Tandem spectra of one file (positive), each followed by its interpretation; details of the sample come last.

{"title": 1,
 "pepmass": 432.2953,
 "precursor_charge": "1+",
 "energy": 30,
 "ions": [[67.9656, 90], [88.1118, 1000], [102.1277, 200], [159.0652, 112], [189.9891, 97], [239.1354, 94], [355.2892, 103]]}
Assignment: Ion formula probably C22H42NO7+. Estimated probability 0.72. Observed at 20.2 min.
Fragment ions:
- 88.1118 C5H14N+
- 102.1277 C6H16N+
- 159.0652 C7H11O4+
Chance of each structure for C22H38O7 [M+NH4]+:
- Ascorbyl palmitate, CCCCCCCCCCCCCCCC(=O)OCC(O)C1OC(=O)C(O)=C1O (14%)
- none of these (86%)

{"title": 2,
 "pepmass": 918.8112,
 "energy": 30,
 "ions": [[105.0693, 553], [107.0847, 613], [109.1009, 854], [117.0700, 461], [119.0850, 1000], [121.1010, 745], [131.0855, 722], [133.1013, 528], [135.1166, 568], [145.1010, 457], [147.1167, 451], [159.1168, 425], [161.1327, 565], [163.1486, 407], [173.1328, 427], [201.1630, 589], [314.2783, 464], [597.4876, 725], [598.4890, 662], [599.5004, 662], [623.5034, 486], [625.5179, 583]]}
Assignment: Ion formula probably C57H108NO7+. Estimated probability 0.54. The spectrum may be mixed. Observed at 20.1 min.
Fragment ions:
- 105.0693 C8H9+
- 107.0847 C8H11+
- 109.1009 C8H13+
- 117.0700 C9H9+
- 119.0850 C9H11+
- 121.1010 C9H13+
- 131.0855 C10H11+
- 133.1013 C10H13+
- 135.1166 C10H15+
- 145.1010 C11H13+
- 147.1167 C11H15+
- 159.1168 C12H15+
- 161.1327 C12H17+
- 163.1486 C12H19+
- 173.1328 C13H17+
- 201.1630 C15H21+

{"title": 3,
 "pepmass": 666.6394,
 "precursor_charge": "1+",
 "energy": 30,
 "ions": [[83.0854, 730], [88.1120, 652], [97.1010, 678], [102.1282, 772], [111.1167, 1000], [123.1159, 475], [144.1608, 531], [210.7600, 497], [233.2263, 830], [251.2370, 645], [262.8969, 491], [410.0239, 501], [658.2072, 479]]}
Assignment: Ion formula probably C42H84NO4+. Estimated probability 0.55. Observed at 20.2 min.
Fragment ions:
- 83.0854 C6H11+
- 88.1120 C5H14N+
- 97.1010 C7H13+
- 102.1282 C6H16N+
- 111.1167 C8H15+
- 123.1159 C9H15+
- 233.2263 C17H29+
- 251.2370 C17H31O+

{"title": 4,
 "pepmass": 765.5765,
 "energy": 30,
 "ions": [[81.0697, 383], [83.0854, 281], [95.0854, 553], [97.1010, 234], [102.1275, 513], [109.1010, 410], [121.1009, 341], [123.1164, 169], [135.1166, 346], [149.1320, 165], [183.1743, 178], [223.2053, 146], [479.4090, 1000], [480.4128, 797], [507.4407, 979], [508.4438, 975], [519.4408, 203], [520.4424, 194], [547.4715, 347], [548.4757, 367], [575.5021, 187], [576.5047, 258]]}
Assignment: By mass alone: 149.1320 C11H17+, 135.1166 C10H15+, 123.1164 C9H15+, 121.1009 C9H13+, 109.1010 C8H13+, 102.1275 C6H16N+, 97.1010 C7H13+, 95.0854 C7H11+, 83.0854 C6H11+, 81.0697 C6H9+. The spectrum may be mixed. Observed at 20.2 min.

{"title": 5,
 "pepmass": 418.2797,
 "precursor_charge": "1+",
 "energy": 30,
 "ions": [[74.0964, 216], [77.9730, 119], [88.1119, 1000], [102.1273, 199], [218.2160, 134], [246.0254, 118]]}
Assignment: Ion formula probably C21H40NO7+. This scan alone may not settle the call. Estimated probability 0.76. Observed at 20.2 min.
Fragment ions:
- 74.0964 C4H12N+
- 88.1119 C5H14N+
- 102.1273 C6H16N+

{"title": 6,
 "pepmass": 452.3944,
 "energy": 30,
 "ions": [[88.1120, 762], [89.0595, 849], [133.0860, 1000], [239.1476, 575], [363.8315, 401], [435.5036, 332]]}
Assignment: Ion formula probably C24H54NO6+. Likely class: Organooxygen compounds. Estimated probability 0.80. Observed at 20.1 min.
Fragment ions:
- 239.1476 C10H23O6+

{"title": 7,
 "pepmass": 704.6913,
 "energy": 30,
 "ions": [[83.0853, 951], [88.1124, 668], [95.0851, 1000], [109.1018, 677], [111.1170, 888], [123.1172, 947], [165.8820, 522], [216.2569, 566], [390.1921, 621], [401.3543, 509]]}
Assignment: Likely the lipid Cer 46:2;O2 (C46H89NO3, [M+H]+). This scan alone may not settle the call. Estimated probability 0.71. Observed at 20.2 min.
Fragment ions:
- 83.0853 C6H11+
- 88.1124 C5H14N+
- 95.0851 C7H11+
- 109.1018 C8H13+
- 111.1170 C8H15+
- 123.1172 C9H15+

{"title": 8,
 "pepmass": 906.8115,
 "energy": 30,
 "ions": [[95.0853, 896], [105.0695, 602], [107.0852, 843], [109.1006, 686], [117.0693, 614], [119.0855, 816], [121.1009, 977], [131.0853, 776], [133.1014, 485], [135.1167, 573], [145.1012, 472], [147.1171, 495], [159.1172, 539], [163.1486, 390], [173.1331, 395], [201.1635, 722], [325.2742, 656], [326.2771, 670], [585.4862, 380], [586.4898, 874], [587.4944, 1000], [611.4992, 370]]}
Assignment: By mass alone: 145.1012 C11H13+, 135.1167 C10H15+, 131.0853 C10H11+, 121.1009 C9H13+, 119.0855 C9H11+, 117.0693 C9H9+, 109.1006 C8H13+, 107.0852 C8H11+, 105.0695 C8H9+, 95.0853 C7H11+. The spectrum may be mixed. Observed at 20.1 min.

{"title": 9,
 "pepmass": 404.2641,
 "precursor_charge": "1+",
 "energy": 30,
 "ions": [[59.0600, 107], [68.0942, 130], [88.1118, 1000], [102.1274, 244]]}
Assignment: Ion formula probably C20H38NO7+. This scan alone may not settle the call. Estimated probability 0.86. Observed at 20.2 min.
Fragment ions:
- 88.1118 C5H14N+
- 102.1274 C6H16N+

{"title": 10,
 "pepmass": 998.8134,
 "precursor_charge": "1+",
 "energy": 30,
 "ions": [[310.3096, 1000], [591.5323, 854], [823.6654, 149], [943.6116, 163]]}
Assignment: C58H113NO9P+; most likely C58H112NO9P as [M+H]+. No structure assigned. Estimated probability 0.72. Observed at 20.2 min.
Fragment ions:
- 310.3096 C20H40NO+
- 591.5323 C38H71O4+

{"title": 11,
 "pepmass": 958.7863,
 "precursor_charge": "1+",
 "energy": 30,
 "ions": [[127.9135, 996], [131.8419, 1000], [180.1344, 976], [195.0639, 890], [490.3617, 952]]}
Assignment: Ion formula probably C62H104NO6+. This scan alone may not settle the call. Much of the strong signal is not assigned to this ion. Observed at 20.2 min.

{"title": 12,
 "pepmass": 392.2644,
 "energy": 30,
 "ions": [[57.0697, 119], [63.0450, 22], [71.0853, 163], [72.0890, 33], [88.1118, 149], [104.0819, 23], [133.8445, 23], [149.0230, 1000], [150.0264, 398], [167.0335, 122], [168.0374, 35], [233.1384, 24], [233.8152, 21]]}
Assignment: By mass alone: 88.1118 C5H14N+, 71.0853 C5H11+, 57.0697 C4H9+. The spectrum may be mixed. Observed at 20.1 min.

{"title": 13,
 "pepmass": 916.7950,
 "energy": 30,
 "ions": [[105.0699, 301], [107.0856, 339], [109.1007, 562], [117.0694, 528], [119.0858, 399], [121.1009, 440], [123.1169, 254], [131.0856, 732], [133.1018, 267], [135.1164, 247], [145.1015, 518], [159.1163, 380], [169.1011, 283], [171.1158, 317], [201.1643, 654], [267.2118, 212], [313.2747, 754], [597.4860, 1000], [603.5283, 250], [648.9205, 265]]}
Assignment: Ion formula probably C57H106NO7+. Estimated probability 0.55. The spectrum may be mixed. Observed at 20.2 min.
Fragment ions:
- 105.0699 C8H9+
- 107.0856 C8H11+
- 109.1007 C8H13+
- 117.0694 C9H9+
- 119.0858 C9H11+
- 121.1009 C9H13+
- 123.1169 C9H15+
- 131.0856 C10H11+
- 133.1018 C10H13+
- 135.1164 C10H15+
- 145.1015 C11H13+
- 159.1163 C12H15+
- 169.1011 C13H13+
- 171.1158 C13H15+
- 201.1643 C15H21+

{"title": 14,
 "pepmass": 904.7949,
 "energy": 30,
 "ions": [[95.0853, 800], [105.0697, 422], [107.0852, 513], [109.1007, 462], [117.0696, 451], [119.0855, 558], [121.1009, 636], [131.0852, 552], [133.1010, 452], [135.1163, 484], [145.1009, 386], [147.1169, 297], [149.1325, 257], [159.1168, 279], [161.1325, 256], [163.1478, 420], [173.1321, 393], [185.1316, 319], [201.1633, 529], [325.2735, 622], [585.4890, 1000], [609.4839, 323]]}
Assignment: The ion is C56H106NO7+. Likely class: Glycerolipids. This scan alone may not settle the call. Estimated probability 0.94. The spectrum may be mixed. Observed at 20.2 min.
Fragment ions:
- 95.0853 C7H11+
- 105.0697 C8H9+
- 107.0852 C8H11+
- 109.1007 C8H13+
- 117.0696 C9H9+
- 119.0855 C9H11+
- 121.1009 C9H13+
- 131.0852 C10H11+
- 133.1010 C10H13+
- 135.1163 C10H15+
- 145.1009 C11H13+
- 147.1169 C11H15+
- 149.1325 C11H17+
- 159.1168 C12H15+
- 161.1325 C12H17+
- 163.1478 C12H19+
- 173.1321 C13H17+
- 185.1316 C14H17+
- 201.1633 C15H21+
- 325.2735 C20H37O3+

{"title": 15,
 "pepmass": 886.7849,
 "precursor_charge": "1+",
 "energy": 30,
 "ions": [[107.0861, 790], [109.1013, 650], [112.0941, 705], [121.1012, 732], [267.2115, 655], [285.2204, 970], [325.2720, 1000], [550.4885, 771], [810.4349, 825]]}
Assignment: Ion formula probably C56H104NO6+. Observed at 20.1 min.

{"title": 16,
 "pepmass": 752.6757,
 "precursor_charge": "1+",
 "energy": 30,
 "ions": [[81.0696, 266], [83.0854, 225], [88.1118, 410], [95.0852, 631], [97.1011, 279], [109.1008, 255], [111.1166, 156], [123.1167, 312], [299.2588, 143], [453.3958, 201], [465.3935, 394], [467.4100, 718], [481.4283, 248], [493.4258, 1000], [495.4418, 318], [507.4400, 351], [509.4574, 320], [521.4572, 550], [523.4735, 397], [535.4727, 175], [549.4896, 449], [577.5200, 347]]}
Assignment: The ion is C46H90NO6+. Observed at 20.2 min.

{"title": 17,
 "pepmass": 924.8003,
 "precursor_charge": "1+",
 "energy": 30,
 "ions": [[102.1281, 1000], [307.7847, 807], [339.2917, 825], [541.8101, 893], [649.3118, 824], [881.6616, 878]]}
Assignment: Ion formula probably C59H106NO6+. Much of the strong signal is not assigned to this ion. Observed at 20.1 min.

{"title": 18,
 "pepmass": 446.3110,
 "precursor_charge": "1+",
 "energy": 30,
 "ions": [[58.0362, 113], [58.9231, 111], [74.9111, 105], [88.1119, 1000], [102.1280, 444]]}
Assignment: Formula candidates: C23H44NO7+, score 0.73. Under C23H44NO7+: fragment formulas: 102.1280 C6H16N+, 88.1119 C5H14N+. Observed at 20.2 min.

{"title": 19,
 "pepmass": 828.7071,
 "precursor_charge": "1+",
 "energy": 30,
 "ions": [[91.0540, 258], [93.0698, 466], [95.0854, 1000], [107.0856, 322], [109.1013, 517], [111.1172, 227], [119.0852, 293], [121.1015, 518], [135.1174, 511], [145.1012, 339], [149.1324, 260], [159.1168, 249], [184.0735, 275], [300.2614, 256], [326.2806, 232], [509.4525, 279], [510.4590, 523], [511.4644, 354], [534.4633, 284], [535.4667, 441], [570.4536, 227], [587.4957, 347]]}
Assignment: Ion formula probably C52H94NO6+. Observed at 20.2 min.
Fragment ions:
- 91.0540 C7H7+
- 93.0698 C7H9+
- 95.0854 C7H11+
- 107.0856 C8H11+
- 109.1013 C8H13+
- 111.1172 C8H15+
- 119.0852 C9H11+
- 121.1015 C9H13+
- 135.1174 C10H15+
- 145.1012 C11H13+
- 149.1324 C11H17+
- 159.1168 C12H15+
- 184.0735 C9H12O4+•
- 534.4633 C34H62O4+•

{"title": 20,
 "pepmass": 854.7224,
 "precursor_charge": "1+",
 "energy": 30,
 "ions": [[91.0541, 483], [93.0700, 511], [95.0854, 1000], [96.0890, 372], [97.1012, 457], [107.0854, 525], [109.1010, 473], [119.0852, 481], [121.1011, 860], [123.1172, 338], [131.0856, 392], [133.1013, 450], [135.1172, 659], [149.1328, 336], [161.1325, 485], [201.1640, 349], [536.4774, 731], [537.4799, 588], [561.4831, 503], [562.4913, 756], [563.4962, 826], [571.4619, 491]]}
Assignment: Ion formula probably C54H96NO6+. Estimated probability 0.74. Observed at 20.2 min.
Fragment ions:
- 91.0541 C7H7+
- 93.0700 C7H9+
- 95.0854 C7H11+
- 97.1012 C7H13+
- 107.0854 C8H11+
- 109.1010 C8H13+
- 119.0852 C9H11+
- 121.1011 C9H13+
- 123.1172 C9H15+
- 131.0856 C10H11+
- 133.1013 C10H13+
- 135.1172 C10H15+
- 149.1328 C11H17+
- 161.1325 C12H17+
- 201.1640 C15H21+

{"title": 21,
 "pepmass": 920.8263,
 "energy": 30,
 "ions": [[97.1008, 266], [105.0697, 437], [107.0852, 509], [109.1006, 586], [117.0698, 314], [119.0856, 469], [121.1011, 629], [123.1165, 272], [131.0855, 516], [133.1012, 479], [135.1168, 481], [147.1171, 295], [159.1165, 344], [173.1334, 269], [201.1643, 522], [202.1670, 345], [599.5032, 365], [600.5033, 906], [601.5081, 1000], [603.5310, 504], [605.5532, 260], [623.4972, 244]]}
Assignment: By mass alone: 159.1165 C12H15+, 135.1168 C10H15+, 133.1012 C10H13+, 131.0855 C10H11+, 123.1165 C9H15+, 121.1011 C9H13+, 119.0856 C9H11+, 117.0698 C9H9+, 109.1006 C8H13+, 107.0852 C8H11+, 105.0697 C8H9+, 97.1008 C7H13+. The spectrum may be mixed. Observed at 20.2 min.

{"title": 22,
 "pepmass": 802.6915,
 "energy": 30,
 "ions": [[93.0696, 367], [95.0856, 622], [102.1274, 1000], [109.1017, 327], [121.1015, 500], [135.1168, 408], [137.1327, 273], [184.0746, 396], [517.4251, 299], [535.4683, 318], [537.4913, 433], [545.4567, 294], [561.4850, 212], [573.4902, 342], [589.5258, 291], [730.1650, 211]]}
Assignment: By mass alone: 135.1168 C10H15+, 102.1274 C6H16N+, 95.0856 C7H11+, 93.0696 C7H9+. Observed at 20.2 min.

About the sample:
Sample origin: Caenorhabditis elegans
Instrument: Thermo Orbitrap ID-X Tribrid
Genotype: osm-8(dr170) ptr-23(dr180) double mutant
Material: whole worms (day 1 adults)
Method: positive mode lipidomics, C18
Time: day 1 adult
Medium: NGM plates with OP50, 51 mM NaCl
Run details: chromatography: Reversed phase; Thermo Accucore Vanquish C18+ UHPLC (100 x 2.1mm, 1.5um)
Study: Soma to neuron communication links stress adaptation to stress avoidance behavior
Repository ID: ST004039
